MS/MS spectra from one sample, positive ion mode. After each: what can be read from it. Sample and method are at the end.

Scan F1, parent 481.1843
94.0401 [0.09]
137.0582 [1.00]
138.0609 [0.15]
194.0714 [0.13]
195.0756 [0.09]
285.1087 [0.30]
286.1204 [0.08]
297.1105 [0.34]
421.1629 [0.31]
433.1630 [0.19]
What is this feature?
Ion formula C27H29O8+; adduct and structure open. A better scan would help confirm this. Estimated probability 0.90. Retention time: 3.0 min.
Peaks: 433.1630 C26H25O6+ (CH4O2 lost); 421.1629 C25H25O6+ (C2H4O2 lost); 297.1105 C18H17O4+; 285.1087 C17H17O4+; 137.0582 C8H9O2+

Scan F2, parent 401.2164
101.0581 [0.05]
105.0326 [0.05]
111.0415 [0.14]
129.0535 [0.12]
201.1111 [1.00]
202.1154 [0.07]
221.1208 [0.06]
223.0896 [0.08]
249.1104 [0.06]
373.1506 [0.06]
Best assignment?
Tentative composition C20H33O8+. Estimated probability 0.58. Retention time: 3.4 min.
Peaks: 201.1111 C10H17O4+; 129.0535 C6H9O3+; 111.0415 C6H7O2+; 105.0326 C7H5O+; 101.0581 C5H9O2+

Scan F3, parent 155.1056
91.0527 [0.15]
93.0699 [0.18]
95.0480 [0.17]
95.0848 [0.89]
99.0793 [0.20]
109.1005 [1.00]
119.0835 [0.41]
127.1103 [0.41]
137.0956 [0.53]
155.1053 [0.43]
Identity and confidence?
C9H15O2+; most likely C9H14O2 as [M+H]+. No structure assigned. Estimated probability 0.88. Retention time: 3.5 min.
Chance of each structure for C9H14O2 [M+H]+: 5-pent-1-enyloxolan-2-one, CCCC=CC1CCC(=O)O1 13%; 5-(3-methylbut-1-enyl)oxolan-2-one, CC(C)C=CC1CCC(=O)O1 4%; none of these 83%
Peaks: 155.1053 C9H15O2+ precursor; 137.0956 C9H13O+ (H2O lost); 127.1103 C8H15O+ (CO lost); 119.0835 C9H11+ (2 H2O lost); 109.1005 C8H13+ (CH2O2 lost); 99.0793 C6H11O+ (C3H4O lost); 95.0848 C7H11+ (C2H4O2 lost); 95.0480 C6H7O+ (C3H8O lost); 93.0699 C7H9+ (C2H6O2 lost); 91.0527 C7H7+ (C2H8O2 lost)

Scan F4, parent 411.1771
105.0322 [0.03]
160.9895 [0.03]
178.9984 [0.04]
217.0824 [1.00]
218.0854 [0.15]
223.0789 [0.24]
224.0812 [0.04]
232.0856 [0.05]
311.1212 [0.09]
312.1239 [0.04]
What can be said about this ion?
Tentative composition C22H28NaO6+. Estimated probability 0.69. Retention time: 3.9 min.
Peaks: 311.1212 C17H20NaO4+

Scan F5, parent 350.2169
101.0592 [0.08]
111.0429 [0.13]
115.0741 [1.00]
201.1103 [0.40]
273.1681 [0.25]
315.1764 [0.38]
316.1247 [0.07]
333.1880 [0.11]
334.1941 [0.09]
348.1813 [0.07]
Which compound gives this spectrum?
C16H32NO7+; most likely C16H28O7 as [M+NH4]+. No structure assigned. A better scan would help confirm this. Estimated probability 0.87. Retention time: 4.2 min.
Peaks: 333.1880 C16H29O7+ (NH3 lost); 315.1764 C16H27O6+ (H2O + NH3 lost); 273.1681 C14H25O5+ (C2H7NO2 lost); 201.1103 C10H17O4+; 115.0741 C6H11O2+; 111.0429 C6H7O2+; 101.0592 C5H9O2+

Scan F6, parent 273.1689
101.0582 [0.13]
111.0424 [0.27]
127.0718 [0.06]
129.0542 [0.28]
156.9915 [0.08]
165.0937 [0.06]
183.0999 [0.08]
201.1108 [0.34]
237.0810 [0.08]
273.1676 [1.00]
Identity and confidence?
Tentative composition C14H25O5+. A better scan would help confirm this. Retention time: 4.6 min.

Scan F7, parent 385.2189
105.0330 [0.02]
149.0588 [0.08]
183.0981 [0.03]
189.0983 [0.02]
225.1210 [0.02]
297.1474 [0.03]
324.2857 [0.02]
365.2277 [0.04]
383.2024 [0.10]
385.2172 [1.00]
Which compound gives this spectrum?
Ion formula C18H34NaO7+; adduct and structure open. Another ion of the same compound would help confirm this. Retention time: 4.7 min.

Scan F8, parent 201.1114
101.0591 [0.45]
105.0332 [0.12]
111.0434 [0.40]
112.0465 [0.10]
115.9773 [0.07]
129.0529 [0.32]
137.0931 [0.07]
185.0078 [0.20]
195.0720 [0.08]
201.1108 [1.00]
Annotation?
Ion formula C10H17O4+; adduct and structure open. Retention time: 4.8 min.

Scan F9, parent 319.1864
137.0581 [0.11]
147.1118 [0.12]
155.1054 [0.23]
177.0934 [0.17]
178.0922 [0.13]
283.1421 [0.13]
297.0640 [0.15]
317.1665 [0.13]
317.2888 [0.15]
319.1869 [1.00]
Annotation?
Tentative composition C17H28NaO4+. Another ion of the same compound would help confirm this. Retention time: 4.9 min.

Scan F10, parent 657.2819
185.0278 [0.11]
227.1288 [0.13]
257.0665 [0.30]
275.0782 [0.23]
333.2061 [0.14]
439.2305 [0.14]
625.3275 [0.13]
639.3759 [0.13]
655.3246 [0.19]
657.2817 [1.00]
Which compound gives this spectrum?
Tentative composition C30H50KO13+. Another ion of the same compound would help confirm this. Estimated probability 0.55. Retention time: 5.2 min.
Peaks: 657.2817 C30H50KO13+ precursor; 439.2305 C23H35O8+; 333.2061 C20H29O4+; 257.0665 C11H13O7+; 227.1288 C12H19O4+; 185.0278 C4H9O8+

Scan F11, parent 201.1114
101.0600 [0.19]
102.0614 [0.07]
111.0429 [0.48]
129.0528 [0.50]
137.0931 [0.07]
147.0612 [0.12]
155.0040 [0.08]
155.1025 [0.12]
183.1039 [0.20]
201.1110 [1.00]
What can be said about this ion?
Tentative composition C10H17O4+. A better scan would help confirm this. Estimated probability 0.78. Retention time: 5.3 min.
Chance of each structure for C10H16O4 [M+H]+: 1,6-dioxacyclododecane-7,12-dione, O=C1CCCCC(=O)OCCCCO1 17%; 3-methyl-1,5-dioxacycloundecane-6,11-dione, CC1COC(=O)CCCCC(=O)OC1 5%; 2,3-dimethyl-1,4-dioxecane-5,10-dione, CC1OC(=O)CCCCC(=O)OC1C 3%; 2,2-dimethyl-1,4-dioxecane-5,10-dione, CC1(C)COC(=O)CCCCC(=O)O1 3%; none of these 72%
Peaks: 201.1110 C10H17O4+ precursor; 129.0528 C6H9O3+ (C4H8O lost); 111.0429 C6H7O2+ (C4H10O2 lost); 101.0600 C5H9O2+

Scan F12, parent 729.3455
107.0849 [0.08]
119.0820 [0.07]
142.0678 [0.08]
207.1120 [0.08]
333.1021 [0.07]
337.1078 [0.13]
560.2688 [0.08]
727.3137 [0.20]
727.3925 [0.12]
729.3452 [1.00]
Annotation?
Tentative composition C34H58KO14+. Another ion of the same compound would help confirm this. Estimated probability 0.58. Retention time: 5.5 min.
Peaks: 729.3452 C34H58KO14+ precursor; 207.1120 C11H20KO+; 107.0849 C8H11+

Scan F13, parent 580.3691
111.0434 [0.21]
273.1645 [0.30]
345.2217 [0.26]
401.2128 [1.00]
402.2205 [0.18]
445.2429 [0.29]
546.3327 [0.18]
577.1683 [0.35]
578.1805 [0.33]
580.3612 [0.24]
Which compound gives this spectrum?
Tentative composition C28H54NO11+. A better scan would help confirm this. Some main peaks are unassigned, so the spectrum may be mixed. Retention time: 5.7 min.

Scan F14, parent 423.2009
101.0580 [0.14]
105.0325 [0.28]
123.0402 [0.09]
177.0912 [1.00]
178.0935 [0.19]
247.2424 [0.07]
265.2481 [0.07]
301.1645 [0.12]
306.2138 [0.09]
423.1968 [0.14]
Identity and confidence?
Tentative composition C22H31O8+. Another ion of the same compound would help confirm this. Estimated probability 0.81. Retention time: 5.9 min.
Peaks: 423.1968 C22H31O8+ precursor; 301.1645 C15H25O6+; 177.0912 C11H13O2+; 105.0325 C7H5O+; 101.0580 C5H9O2+

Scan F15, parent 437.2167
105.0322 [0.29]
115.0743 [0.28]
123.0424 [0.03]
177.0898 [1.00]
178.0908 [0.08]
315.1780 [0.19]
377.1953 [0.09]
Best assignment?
Tentative composition C23H33O8+. Another ion of the same compound would help confirm this. Estimated probability 0.74. Retention time: 6.0 min.
Peaks: 377.1953 C21H29O6+ (C2H4O2 lost); 315.1780 C16H27O6+; 177.0898 C11H13O2+; 115.0743 C6H11O2+; 105.0322 C7H5O+

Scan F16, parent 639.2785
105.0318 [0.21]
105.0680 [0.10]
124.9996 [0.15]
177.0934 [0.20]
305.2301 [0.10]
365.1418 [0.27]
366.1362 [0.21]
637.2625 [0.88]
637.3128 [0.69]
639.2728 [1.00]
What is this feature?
Tentative composition C30H48KO12+. Another ion of the same compound would help confirm this. Retention time: 6.2 min.

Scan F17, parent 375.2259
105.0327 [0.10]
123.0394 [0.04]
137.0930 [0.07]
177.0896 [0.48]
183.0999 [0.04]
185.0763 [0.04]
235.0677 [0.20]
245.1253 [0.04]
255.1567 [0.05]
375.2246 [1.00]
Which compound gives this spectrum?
Tentative composition C21H31N2O4+. Estimated probability 0.51. Retention time: 6.3 min.
Peaks: 375.2246 C21H31N2O4+ precursor; 255.1567 C14H23O4+; 245.1253 C14H17N2O2+; 235.0677 C11H11N2O4+; 183.0999 C10H15O3+; 177.0896 C11H13O2+; 137.0930 C4H13N2O3+; 123.0394 C2H7N2O4+; 105.0327 C7H5O+

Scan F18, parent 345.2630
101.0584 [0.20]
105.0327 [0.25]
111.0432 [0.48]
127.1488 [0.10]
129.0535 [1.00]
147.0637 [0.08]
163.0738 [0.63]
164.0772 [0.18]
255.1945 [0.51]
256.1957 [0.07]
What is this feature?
[M+H]+ of C19H36O5; a weak lead is 1-O-decyl 6-O-(2-methoxyethyl) hexanedioate, CCCCCCCCCCOC(=O)CCCCC(=O)OCCOC or something close to it. Class: Fatty Acyls. Estimated probability 0.51. Retention time: 6.3 min.
Peaks: 255.1945 C15H27O3+ (C4H10O2 lost); 163.0738 C10H11O2+; 147.0637 C6H11O4+; 129.0535 C6H9O3+; 127.1488 C9H19+; 111.0432 C6H7O2+; 105.0327 C7H5O+; 101.0584 C5H9O2+

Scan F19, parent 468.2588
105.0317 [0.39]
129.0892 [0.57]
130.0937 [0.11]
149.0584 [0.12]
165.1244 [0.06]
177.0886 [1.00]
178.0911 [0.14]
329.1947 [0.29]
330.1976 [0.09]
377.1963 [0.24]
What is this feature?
Tentative composition C24H38NO8+. Estimated probability 0.88. Retention time: 6.3 min.
Peaks: 329.1947 C17H29O6+; 177.0886 C11H13O2+; 149.0584 C9H9O2+; 129.0892 C7H13O2+; 105.0317 C7H5O+

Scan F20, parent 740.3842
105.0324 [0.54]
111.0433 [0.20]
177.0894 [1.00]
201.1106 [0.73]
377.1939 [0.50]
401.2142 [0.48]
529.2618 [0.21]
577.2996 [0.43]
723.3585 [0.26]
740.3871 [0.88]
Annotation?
C37H58NO14+; most likely C37H54O14 as [M+NH4]+. No structure assigned. Estimated probability 0.87. Retention time: 6.4 min.
Peaks: 740.3871 C37H58NO14+ precursor; 723.3585 C37H55O14+ (NH3 lost); 577.2996 C31H45O10+; 529.2618 C26H41O11+; 401.2142 C20H33O8+; 377.1939 C21H29O6+; 201.1106 C10H17O4+; 177.0894 C11H13O2+; 111.0433 C6H7O2+; 105.0324 C7H5O+

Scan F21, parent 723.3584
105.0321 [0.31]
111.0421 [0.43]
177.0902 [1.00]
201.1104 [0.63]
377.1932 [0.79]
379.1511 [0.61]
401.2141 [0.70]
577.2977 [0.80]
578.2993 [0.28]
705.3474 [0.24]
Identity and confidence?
Tentative composition C37H55O14+. Another ion of the same compound would help confirm this. Estimated probability 0.87. Retention time: 6.4 min.
Peaks: 705.3474 C37H53O13+ (H2O lost); 577.2977 C31H45O10+; 401.2141 C20H33O8+; 379.1511 C23H23O5+; 377.1932 C21H29O6+; 201.1104 C10H17O4+; 177.0902 C11H13O2+; 111.0421 C6H7O2+; 105.0321 C7H5O+

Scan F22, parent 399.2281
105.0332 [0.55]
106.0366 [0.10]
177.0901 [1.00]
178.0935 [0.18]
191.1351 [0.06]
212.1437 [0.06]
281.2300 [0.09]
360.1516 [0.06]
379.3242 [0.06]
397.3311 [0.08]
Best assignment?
Tentative composition C23H31N2O4+. Estimated probability 0.61. Retention time: 6.9 min.
Peaks: 212.1437 C15H18N+; 177.0901 C11H13O2+; 105.0332 C7H5O+

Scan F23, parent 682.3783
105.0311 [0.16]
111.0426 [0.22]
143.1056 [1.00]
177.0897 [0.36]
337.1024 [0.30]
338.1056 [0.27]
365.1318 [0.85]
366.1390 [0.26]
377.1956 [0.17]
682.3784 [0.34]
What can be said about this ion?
Tentative composition C35H56NO12+. Estimated probability 0.65. Retention time: 6.9 min.
Peaks: 682.3784 C35H56NO12+ precursor; 377.1956 C21H29O6+; 366.1390 C14H24NO10+; 365.1318 C29H17+; 338.1056 C12H20NO10+; 177.0897 C11H13O2+; 143.1056 C8H15O2+; 111.0426 C6H7O2+; 105.0311 C7H5O+

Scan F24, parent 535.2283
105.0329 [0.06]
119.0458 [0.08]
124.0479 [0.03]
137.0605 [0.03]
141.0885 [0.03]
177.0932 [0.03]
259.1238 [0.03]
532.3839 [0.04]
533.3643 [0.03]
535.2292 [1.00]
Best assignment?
Tentative composition C29H36NaO8+. Another ion of the same compound would help confirm this. Retention time: 7.0 min.

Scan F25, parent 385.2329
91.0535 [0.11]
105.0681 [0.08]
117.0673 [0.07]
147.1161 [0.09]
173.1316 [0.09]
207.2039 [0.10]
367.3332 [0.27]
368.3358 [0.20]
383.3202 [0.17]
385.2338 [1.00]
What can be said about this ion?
Ion formula C22H34NaO4+; adduct and structure open. Another ion of the same compound would help confirm this. Retention time: 8.0 min.

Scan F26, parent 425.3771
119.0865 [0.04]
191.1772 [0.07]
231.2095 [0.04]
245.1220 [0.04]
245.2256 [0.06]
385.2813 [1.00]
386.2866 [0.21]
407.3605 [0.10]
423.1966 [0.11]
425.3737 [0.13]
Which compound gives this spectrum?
Tentative composition C30H49O+. A better scan would help confirm this. Some main peaks are unassigned, so the spectrum may be mixed. Retention time: 8.2 min.

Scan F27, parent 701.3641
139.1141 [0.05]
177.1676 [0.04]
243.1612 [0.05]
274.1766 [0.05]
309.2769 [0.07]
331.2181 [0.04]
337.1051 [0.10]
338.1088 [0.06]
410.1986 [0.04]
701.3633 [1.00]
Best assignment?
Tentative composition C37H58KO10+. Another ion of the same compound would help confirm this. Retention time: 8.4 min.

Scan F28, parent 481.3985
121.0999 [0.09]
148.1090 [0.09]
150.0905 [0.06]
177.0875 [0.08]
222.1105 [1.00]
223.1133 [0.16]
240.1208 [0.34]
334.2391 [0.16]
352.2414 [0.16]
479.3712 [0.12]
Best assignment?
C28H53N2O4+; most likely C28H49NO4 as [M+NH4]+. No structure assigned. A better scan would help confirm this. Estimated probability 0.79. Retention time: 8.6 min.
Peaks: 240.1208 C12H18NO4+; 222.1105 C12H16NO3+; 177.0875 C6H13N2O4+; 150.0905 C9H12NO+; 121.0999 C9H13+

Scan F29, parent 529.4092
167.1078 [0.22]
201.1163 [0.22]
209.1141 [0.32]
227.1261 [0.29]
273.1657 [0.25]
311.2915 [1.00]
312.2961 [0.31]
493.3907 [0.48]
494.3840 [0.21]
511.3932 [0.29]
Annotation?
C30H57O7+; most likely C30H56O7 as [M+H]+. No structure assigned. A better scan would help confirm this. Estimated probability 0.88. Retention time: 8.6 min.
Peaks: 511.3932 C30H55O6+ (H2O lost); 493.3907 C30H53O5+ (2 H2O lost); 311.2915 C20H39O2+; 273.1657 C14H25O5+; 227.1261 C12H19O4+; 209.1141 C12H17O3+

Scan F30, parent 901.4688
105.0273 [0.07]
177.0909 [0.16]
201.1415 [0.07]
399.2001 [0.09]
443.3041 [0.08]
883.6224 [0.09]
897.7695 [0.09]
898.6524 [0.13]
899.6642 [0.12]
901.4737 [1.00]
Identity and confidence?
Tentative composition C47H74KO14+. Another ion of the same compound would help confirm this. Retention time: 8.6 min.

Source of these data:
Organism or sample type: Homo sapiens
Acquired on: maXis
Material: skin swab
Project: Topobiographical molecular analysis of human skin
